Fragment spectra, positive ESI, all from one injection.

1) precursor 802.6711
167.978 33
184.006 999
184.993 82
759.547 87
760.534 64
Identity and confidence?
Ion formula C46H93NO7P+; adduct and structure open. This scan alone may not settle the call. RT 24.1 min.

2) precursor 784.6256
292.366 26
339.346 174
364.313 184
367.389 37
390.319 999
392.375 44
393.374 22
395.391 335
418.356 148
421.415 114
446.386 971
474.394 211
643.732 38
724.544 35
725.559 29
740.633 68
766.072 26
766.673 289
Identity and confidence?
A weak lead: PE 40:1, C45H88NO8P, [M+H-H2O]+. RT 24.1 min.

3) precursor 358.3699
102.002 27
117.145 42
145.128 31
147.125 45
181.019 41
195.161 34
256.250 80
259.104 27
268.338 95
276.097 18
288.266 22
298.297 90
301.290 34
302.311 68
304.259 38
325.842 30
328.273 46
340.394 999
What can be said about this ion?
Best ion formula, uncertain: C22H48NO2+. RT 24.2 min.

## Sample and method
Organism: Homo sapiens
Instrument: LTQ Orbitrap Velos
Strain: HEK293T
Material: cells
Time: 48 h
Treatment: viral protein NSP9 plasmid
Title: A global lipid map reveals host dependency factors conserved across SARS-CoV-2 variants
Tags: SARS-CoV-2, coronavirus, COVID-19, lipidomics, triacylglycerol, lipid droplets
